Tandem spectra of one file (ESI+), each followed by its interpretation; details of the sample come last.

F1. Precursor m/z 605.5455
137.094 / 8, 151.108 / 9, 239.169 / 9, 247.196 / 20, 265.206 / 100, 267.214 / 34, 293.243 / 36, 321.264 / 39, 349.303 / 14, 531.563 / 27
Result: Composition C39H73O4+; not identified further. A better scan would help confirm this. Retention 52.6 min.

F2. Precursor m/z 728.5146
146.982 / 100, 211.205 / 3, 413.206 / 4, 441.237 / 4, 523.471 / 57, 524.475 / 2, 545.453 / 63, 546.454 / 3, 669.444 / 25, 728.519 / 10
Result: Likely formula C38H76NO8P ([M+Na]+, ion C38H76NNaO8P+). Class: Glycerophospholipids. (p = 0.90). Retention 51.1 min.
Fragment ions: 146.982 = C2H5NaO4P+; 441.237 = C21H39NaO6P+; 669.444 = C35H67NaO8P+ loss of C3H9N; 728.519 = precursor

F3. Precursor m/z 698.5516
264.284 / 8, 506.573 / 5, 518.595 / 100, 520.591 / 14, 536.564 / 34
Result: Reads as inorganic or metal-containing ion. (p = 0.80). Retention 51.1 min.

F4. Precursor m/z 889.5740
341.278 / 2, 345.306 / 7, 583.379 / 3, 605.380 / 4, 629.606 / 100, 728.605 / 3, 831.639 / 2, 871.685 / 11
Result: Tentatively the lipid PI 38:3 (C47H85O13P, [M+H]+). A better scan would help confirm this. (p = 0.69). Retention 51.6 min.
Fragment ions: 629.606 = C39H81O5+

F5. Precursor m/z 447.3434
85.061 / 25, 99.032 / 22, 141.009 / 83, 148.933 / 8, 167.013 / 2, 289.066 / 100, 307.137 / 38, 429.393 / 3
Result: Best ion formula, uncertain: C28H47O4+. A better scan would help confirm this. Some main peaks are unassigned, so the spectrum may be mixed. Retention 53.1 min.

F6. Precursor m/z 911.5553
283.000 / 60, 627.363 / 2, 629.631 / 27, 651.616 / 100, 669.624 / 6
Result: Best ion formula, uncertain: C47H85NaO13P+. A better scan would help confirm this. Retention 51.6 min.

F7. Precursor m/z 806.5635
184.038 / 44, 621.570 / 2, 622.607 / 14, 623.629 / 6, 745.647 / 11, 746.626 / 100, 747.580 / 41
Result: Composition C46H81NO8P+; not identified further. A better scan would help confirm this. Some main peaks are unassigned, so the spectrum may be mixed. Retention 52.8 min.

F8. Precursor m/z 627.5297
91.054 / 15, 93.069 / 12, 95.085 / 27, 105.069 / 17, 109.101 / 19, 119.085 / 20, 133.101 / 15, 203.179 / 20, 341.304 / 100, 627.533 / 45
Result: Best ion formula, uncertain: C41H71O4+. Retention 51.1 min.
Fragment ions: 91.054 = C7H7+; 93.069 = C7H9+; 95.085 = C7H11+; 105.069 = C8H9+; 109.101 = C8H13+; 119.085 = C9H11+; 133.101 = C10H13+; 203.179 = C15H23+; 341.304 = C21H41O3+; 627.533 = precursor

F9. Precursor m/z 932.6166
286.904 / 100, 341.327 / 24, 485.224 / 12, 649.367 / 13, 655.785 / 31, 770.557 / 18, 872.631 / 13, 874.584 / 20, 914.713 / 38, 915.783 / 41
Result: Best ion formula, uncertain: C49H91NO13P+. Some main peaks are unassigned, so the spectrum may be mixed. Retention 52.8 min.

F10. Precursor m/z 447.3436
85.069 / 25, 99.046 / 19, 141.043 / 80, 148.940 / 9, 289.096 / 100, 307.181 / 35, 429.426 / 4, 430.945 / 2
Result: Best ion formula, uncertain: C28H47O4+. A better scan would help confirm this. Some main peaks are unassigned, so the spectrum may be mixed. Retention 52.0 min.

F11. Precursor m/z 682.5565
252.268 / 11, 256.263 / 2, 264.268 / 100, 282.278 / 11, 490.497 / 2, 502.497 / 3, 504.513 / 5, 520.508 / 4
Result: Likely the lipid HexCer 34:1;O2 (C40H77NO8, [M+H-H2O]+). (p = 0.81). Retention 52.4 min.
Fragment ions: 252.268 = C17H34N+; 264.268 = C18H34N+; 282.278 = C18H36NO+; 504.513 = C34H66NO+; 520.508 = C34H66NO2+

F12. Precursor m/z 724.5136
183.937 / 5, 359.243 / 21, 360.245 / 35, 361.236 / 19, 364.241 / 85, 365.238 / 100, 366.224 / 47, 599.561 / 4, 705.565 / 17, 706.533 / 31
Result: Best ion formula, uncertain: C41H73NO7P+. The selected precursor is its M+2 isotope peak. Retention 53.3 min.

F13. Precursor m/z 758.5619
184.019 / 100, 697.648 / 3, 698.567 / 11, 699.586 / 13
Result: Best ion formula, uncertain: C42H81NO8P+. A better scan would help confirm this. Some main peaks are unassigned, so the spectrum may be mixed. Retention 52.2 min.

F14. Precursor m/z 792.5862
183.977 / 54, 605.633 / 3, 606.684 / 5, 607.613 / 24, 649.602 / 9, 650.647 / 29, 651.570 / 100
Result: Best ion formula, uncertain: C46H83NO7P+. (p = 0.59). Retention 53.4 min.
Fragment ions: 651.570 = C44H75O3+

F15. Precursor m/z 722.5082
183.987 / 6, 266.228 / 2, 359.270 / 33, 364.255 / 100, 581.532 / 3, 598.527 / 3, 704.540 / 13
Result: Composition C41H73NO7P+; not identified further. A better scan would help confirm this. Retention 53.2 min.

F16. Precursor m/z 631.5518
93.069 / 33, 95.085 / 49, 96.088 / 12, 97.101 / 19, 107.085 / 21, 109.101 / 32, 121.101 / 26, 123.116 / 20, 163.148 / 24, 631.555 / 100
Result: By mass alone: 163.148 C12H19+, 123.116 C9H15+, 121.101 C9H13+, 109.101 C8H13+, 107.085 C8H11+, 97.101 C7H13+, 95.085 C7H11+, 93.069 C7H9+. Formula candidates: C43H71N2O+ (score 0.29, explains 76%). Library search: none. Retention 51.8 min.

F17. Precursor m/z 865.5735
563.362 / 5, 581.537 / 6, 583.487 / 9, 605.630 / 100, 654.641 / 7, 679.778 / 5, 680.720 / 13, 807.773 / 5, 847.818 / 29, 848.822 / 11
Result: Best ion formula, uncertain: C45H86O13P+. Another ion of the same compound would help confirm this. Some main peaks are unassigned, so the spectrum may be mixed. Retention 53.0 min.

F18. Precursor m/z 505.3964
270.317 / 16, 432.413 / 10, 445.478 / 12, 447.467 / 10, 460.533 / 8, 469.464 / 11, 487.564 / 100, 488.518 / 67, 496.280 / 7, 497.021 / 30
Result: Composition C30H53N2O4+; not identified further. A better scan would help confirm this. Some main peaks are unassigned, so the spectrum may be mixed. Retention 51.2 min.

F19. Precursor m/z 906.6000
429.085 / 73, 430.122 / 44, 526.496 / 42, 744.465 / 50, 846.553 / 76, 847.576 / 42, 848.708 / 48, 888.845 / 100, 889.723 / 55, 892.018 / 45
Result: Best ion formula, uncertain: C47H89NO13P+. A better scan would help confirm this. Retention 52.7 min.

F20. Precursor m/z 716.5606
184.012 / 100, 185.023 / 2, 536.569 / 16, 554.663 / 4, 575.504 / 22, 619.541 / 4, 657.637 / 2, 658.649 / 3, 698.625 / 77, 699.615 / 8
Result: Best ion formula, uncertain: C40H78NO9+. A better scan would help confirm this. Some main peaks are unassigned, so the spectrum may be mixed. Retention 51.2 min.

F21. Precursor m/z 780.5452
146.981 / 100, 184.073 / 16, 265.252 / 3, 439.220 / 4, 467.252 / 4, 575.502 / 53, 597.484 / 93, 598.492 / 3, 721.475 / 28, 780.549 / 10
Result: Likely formula C42H80NO8P ([M+Na]+, ion C42H80NNaO8P+). Class: Glycerophospholipids. (p = 0.83). Retention 52.5 min.
Fragment ions: 146.981 = C2H5NaO4P+; 467.252 = C23H41NaO6P+; 721.475 = C39H71NaO8P+ loss of C3H9N; 780.549 = precursor

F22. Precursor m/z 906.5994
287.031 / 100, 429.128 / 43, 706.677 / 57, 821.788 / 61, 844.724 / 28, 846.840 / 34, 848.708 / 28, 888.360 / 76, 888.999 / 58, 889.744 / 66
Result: Best ion formula, uncertain: C47H89NO13P+. A better scan would help confirm this. Some main peaks are unassigned, so the spectrum may be mixed. Retention 51.5 min.

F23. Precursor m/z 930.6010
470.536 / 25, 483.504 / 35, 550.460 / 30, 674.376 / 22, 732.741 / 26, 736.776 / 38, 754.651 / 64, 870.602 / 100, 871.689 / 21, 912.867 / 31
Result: Best ion formula, uncertain: C49H89NO13P+. Retention 52.1 min.

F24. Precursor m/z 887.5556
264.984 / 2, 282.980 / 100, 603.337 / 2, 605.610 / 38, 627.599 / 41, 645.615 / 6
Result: Best ion formula, uncertain: C45H85NaO13P+. A better scan would help confirm this. Retention 52.9 min.

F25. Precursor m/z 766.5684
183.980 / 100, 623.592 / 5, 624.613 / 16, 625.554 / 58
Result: Best ion formula, uncertain: C44H81NO7P+. Retention 52.9 min.

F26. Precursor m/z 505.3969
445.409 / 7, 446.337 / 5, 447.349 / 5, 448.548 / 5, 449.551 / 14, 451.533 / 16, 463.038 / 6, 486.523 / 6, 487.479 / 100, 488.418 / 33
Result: Best ion formula, uncertain: C30H53N2O4+. A better scan would help confirm this. Retention 53.4 min.

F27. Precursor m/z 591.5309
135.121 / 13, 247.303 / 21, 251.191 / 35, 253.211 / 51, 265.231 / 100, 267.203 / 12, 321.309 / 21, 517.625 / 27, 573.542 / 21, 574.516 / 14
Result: Best ion formula, uncertain: C38H71O4+. Retention 51.3 min.

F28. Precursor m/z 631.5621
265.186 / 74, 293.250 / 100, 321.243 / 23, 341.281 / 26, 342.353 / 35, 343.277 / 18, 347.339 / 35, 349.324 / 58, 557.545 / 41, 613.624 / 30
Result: Best ion formula, uncertain: C41H75O4+. A better scan would help confirm this. Retention 53.3 min.

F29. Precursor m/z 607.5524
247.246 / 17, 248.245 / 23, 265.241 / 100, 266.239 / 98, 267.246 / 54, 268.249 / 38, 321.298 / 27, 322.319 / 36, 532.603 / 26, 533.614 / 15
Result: Best ion formula, uncertain: C39H73O4+. The selected precursor is its M+2 isotope peak. Retention 52.8 min.

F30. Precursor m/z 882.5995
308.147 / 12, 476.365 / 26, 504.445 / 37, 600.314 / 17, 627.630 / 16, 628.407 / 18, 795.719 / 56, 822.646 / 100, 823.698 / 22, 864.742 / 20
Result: Best ion formula, uncertain: C45H89NO13P+. Another ion of the same compound would help confirm this. Some main peaks are unassigned, so the spectrum may be mixed. Retention 52.6 min.

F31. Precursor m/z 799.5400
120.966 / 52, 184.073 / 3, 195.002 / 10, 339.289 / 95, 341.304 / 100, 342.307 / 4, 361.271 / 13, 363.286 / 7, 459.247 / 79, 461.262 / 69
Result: Best ion formula, uncertain: C42H81NaO10P+. Retention 51.7 min.
Fragment ions: 195.002 = C3H9NaO6P+; 339.289 = C21H39O3+; 341.304 = C21H41O3+; 361.271 = C21H38NaO3+; 363.286 = C21H40NaO3+; 459.247 = C21H41NaO7P+; 461.262 = C21H43NaO7P+

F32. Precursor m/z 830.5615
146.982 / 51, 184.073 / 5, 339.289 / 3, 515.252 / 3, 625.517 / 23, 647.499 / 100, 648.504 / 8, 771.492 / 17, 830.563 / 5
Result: Likely formula C46H82NO8P ([M+Na]+, ion C46H82NNaO8P+). Class: Glycerophospholipids. (p = 0.78). Retention 53.2 min.
Fragment ions: 146.982 = C2H5NaO4P+; 771.492 = C43H73NaO8P+ loss of C3H9N; 830.563 = precursor

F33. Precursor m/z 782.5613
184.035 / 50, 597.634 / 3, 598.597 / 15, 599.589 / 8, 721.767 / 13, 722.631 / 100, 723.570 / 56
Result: Best ion formula, uncertain: C44H81NO8P+. A better scan would help confirm this. Retention 52.6 min.

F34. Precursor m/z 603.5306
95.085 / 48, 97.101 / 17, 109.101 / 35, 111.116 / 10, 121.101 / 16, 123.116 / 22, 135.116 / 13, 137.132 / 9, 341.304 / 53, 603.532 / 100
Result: Likely formula C39H72O5 ([M+H-H2O]+, ion C39H71O4+). Class: Glycerolipids. (p = 0.90). Retention 51.3 min.
Fragment ions: 95.085 = C7H11+; 97.101 = C7H13+; 109.101 = C8H13+; 111.116 = C8H15+; 121.101 = C9H13+; 123.116 = C9H15+; 135.116 = C10H15+; 137.132 = C10H17+; 341.304 = C21H41O3+; 603.532 = precursor

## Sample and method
Organism or sample type: Homo sapiens
Acquired on: LTQ Orbitrap Velos
Method: lipidomics, positive mode
Treatment: mock infection
Material: Calu-3 2B4 cells
Time: 24 hours
Dataset: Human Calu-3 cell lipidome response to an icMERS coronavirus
